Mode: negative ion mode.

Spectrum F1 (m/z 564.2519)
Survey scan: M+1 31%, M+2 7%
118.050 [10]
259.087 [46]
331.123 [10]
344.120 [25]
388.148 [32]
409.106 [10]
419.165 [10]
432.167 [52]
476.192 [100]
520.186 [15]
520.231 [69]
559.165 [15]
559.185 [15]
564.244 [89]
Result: Low-mass fragments fit 118.050 C4H8NO3-. Eluted at 341 s.

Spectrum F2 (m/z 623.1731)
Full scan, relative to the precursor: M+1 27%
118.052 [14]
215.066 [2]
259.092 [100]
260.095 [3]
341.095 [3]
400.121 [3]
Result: Candidate ion formulas, none certain: C24H35N2O15S- (score 0.11, explains 88%). Eluted at 343 s.

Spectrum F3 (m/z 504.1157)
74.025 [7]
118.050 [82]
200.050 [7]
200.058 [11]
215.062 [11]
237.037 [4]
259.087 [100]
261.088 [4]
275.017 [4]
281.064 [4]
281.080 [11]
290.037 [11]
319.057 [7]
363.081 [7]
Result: Low-mass fragments fit 118.050 C4H8NO3-, 74.025 C2H4NO2-. Candidate ion formulas, none certain: C15H28N3O12P2- (score 0.16, explains 97%). Eluted at 343 s.

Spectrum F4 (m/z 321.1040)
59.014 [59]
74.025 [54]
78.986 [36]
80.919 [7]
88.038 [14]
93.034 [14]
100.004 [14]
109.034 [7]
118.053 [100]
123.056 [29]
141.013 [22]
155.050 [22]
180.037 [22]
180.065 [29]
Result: Low-mass fragments fit 100.004 C3H2NO3-, 74.025 C2H4NO2-, 59.014 C2H3O2-. Possible markers: 74.025 (glycinate). Eluted at 341 s.

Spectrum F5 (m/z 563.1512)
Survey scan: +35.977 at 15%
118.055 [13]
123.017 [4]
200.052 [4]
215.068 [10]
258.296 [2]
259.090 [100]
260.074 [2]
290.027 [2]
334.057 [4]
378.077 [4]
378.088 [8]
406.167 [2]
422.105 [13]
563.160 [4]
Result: Candidate ion formulas, none certain: C25H27N2O13- (score 0.14, explains 90%). Eluted at 344 s.

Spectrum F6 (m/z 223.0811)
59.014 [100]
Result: Composition C8H15O7-; not identified further. A better scan would help confirm this. The spectrum may be mixed. Eluted at 339 s.
Structure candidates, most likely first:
  Rhamnose, CC1OC(O)C(O)C(O)C1O as [M+CH3COO]-: 0.17
  Mannitol 1-acetate, CC(=O)OCC(O)C(O)C(O)C(O)CO as [M-H]-: 0.04
  other: 0.79
Peak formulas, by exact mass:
  59.014 C2H3O2-

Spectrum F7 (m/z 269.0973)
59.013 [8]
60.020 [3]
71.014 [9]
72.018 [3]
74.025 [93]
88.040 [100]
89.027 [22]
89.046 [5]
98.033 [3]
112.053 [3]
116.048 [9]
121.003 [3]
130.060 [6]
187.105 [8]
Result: Low-mass fragments fit 88.040 C3H6NO2-, 74.025 C2H4NO2-, 71.014 C3H3O2-, 59.013 C2H3O2-. Possible markers: 74.025 (glycinate). Eluted at 339 s.

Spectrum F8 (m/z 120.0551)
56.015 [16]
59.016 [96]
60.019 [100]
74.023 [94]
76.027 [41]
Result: Unassigned. The spectrum may be mixed. Eluted at 344 s.

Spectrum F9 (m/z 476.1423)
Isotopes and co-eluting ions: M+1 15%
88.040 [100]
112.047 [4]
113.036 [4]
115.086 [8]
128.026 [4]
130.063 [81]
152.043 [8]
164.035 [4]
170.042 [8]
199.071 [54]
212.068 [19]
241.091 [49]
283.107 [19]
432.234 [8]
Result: Low-mass fragments fit 88.040 C3H6NO2-. Eluted at 337 s.

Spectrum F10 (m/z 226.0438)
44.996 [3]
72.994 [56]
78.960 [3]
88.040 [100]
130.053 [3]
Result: Tentative composition C6H7F3N3O3-. This ion alone may not settle the call. Eluted at 336 s.
Peak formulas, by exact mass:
  72.994 C2HO3-
  88.040 C3H6NO2-

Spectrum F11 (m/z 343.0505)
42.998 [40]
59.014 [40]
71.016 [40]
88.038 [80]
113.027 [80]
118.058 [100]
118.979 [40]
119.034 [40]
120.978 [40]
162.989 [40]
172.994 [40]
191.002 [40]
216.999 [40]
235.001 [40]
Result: Precursor loses C6H12O6 to 162.989. Low-mass fragments fit 59.014 C2H3O2-. Eluted at 339 s.

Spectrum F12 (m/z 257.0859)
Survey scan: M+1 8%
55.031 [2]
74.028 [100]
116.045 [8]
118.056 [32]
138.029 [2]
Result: Tentative composition C8H17O9-. This ion alone may not settle the call. Much of the strong signal is not assigned to this ion. Eluted at 342 s.

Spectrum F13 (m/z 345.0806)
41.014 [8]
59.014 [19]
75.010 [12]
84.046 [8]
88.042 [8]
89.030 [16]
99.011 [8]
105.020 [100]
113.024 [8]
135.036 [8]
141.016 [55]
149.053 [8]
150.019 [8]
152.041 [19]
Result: Low-mass fragments fit 84.046 C4H6NO-, 59.014 C2H3O2-. Eluted at 339 s.

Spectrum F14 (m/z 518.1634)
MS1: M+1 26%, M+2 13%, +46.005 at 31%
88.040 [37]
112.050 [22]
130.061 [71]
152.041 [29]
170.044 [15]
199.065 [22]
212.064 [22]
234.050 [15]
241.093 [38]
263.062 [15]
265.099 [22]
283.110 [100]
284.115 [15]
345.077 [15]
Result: Low-mass fragments fit 88.040 C3H6NO2-. Eluted at 337 s.

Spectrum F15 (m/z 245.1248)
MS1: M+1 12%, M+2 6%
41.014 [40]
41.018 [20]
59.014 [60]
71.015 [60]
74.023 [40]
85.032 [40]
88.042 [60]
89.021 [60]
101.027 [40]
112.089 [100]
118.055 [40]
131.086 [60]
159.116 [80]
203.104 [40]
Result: C9H17N4O4-; most likely C9H18N4O4 as [M-H]-. No structure assigned. Class: Carboxylic acids and derivatives. A better scan would help confirm this. Eluted at 340 s.
Peak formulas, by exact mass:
  59.014 C2H3O2-
  71.015 C3H3O2-
  203.104 C8H15N2O4- loss of CH2N2

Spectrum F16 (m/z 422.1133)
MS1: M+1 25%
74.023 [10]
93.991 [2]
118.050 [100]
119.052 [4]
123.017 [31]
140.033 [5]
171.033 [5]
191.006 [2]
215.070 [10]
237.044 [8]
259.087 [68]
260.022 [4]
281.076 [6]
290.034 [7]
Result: Low-mass fragments fit 118.050 C4H8NO3-, 74.023 C2H4NO2-. Eluted at 343 s.

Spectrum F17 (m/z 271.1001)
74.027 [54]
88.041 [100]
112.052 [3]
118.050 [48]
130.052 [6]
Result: Low-mass fragments fit 118.050 C4H8NO3-, 88.041 C3H6NO2-. Eluted at 341 s.

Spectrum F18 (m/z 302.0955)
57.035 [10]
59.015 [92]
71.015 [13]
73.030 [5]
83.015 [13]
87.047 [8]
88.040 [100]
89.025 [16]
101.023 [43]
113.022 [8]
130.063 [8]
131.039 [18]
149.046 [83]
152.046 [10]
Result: Low-mass fragments fit 88.040 C3H6NO2-, 73.030 C3H5O2-, 71.015 C3H3O2-, 59.015 C2H3O2-, 57.035 C3H5O-. Eluted at 336 s.

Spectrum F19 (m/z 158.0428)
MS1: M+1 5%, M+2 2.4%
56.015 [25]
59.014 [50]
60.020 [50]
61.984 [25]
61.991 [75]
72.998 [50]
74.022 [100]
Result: Low-mass fragments fit 59.014 C2H3O2-. Eluted at 341 s.

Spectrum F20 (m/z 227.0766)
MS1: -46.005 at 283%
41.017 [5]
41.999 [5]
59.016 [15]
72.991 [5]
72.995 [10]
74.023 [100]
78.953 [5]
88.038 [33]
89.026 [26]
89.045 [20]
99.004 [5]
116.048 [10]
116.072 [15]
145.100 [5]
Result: Composition C7H15O8-; not identified further. This ion alone may not settle the call. Much of the strong signal is not assigned to this ion. Eluted at 340 s.

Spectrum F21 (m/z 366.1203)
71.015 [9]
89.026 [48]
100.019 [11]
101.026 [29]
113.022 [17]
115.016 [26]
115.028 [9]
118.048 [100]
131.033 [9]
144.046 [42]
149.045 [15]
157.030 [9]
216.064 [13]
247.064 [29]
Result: Low-mass fragments fit 71.015 C3H3O2-. Eluted at 341 s.

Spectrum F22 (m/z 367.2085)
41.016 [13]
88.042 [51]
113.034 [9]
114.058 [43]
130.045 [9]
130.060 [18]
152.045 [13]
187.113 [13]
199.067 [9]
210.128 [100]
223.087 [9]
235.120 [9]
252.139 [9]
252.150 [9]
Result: C16H27N6O4-; most likely C16H28N6O4 as [M-H]-. No structure assigned. A better scan would help confirm this. Eluted at 339 s.
Structure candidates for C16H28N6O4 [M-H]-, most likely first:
  H-arg-pro-pro-oh sulfate salt, NC(N)=NCCCC(N)C(=O)N1CCCC1C(=O)N1CCCC1C(=O)O: 0.36
  Pro-Arg-Pro, N=C(N)NCCCC(NC(=O)C1CCCN1)C(=O)N1CCCC1C(=O)O: 0.07
  other: 0.57
Peak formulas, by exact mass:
  113.034 C4H5N2O2-
  223.087 C14H11N2O-
  235.120 C11H15N4O2-

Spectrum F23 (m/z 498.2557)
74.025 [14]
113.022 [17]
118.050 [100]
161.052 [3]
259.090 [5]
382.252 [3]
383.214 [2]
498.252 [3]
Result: Low-mass fragments fit 118.050 C4H8NO3-, 74.025 C2H4NO2-. Eluted at 344 s.

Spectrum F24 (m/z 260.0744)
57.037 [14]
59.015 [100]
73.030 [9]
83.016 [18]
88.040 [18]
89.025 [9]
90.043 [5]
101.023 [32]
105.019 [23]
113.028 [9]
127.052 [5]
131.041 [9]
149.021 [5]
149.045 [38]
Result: C8H13F3NO5-; most likely C6H13NO3 as [M+CF3COO]-. No structure assigned. This ion alone may not settle the call. Eluted at 336 s.
Peak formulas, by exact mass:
  59.015 C2H3O2-
  73.030 C3H5O2-
  88.040 C3H6NO2-
  89.025 C3H5O3-
  105.019 C3H5O4-
  149.021 C6H4F3O-
  149.045 C5H9O5-

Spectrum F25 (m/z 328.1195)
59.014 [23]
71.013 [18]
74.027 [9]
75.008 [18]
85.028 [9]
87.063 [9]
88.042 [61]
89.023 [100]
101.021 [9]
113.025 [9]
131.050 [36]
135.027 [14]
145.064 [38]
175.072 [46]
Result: Low-mass fragments fit 113.025 C5H5O3-, 89.023 C3H5O3-, 75.008 C2H3O3-, 71.013 C3H3O2-, 59.014 C2H3O2-. Possible markers: 89.023 (lactate). Eluted at 338 s.

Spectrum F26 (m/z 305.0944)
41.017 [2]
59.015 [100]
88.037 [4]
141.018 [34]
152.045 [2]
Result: Low-mass fragments fit 59.015 C2H3O2-. Candidate ion formulas, none certain: C15H14FN2O4- (score 0.29, explains 78%). Eluted at 337 s.

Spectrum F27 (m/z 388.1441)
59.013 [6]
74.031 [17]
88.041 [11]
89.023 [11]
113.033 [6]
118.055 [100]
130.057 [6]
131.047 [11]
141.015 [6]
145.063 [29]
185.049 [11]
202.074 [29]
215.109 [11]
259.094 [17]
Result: Low-mass fragments fit 89.023 C3H5O3-, 88.041 C3H6NO2-, 59.013 C2H3O2-. Eluted at 343 s.

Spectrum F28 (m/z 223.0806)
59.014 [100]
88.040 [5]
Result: Composition C8H15O7-; not identified further. A better scan would help confirm this. Eluted at 336 s.
Structure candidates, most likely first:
  Rhamnose, CC1OC(O)C(O)C(O)C1O as [M+CH3COO]-: 0.17
  Mannitol 1-acetate, CC(=O)OCC(O)C(O)C(O)C(O)CO as [M-H]-: 0.04
  other: 0.79
Peak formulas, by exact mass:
  59.014 C2H3O2-

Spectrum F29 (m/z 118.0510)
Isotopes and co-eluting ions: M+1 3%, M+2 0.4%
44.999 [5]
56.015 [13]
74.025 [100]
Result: [M-H]- of C4H9NO3, probably threonine, CC(O)C(N)C(=O)O. Eluted at 344 s.
Structure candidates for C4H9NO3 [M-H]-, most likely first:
  threonine, CC(O)C(N)C(=O)O: 0.73
  1-amino-1,3-dihydroxybutan-2-one, CC(O)C(=O)C(N)O: 0.05
  CC(O)C(O)C=NO (in silico): 0.03
  other: 0.19
Peak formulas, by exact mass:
  44.999 CHO2- loss of C3H7NO
  56.015 C2H2NO- loss of C2H6O2
  74.025 C2H4NO2- glycinate

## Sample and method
Species: Homo sapiens
MS platform: ABI Sciex 6600 TripleTOF
Material: Cultured cells
Strain: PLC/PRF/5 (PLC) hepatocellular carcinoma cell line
Genotype: circLARP2 knockout
Sample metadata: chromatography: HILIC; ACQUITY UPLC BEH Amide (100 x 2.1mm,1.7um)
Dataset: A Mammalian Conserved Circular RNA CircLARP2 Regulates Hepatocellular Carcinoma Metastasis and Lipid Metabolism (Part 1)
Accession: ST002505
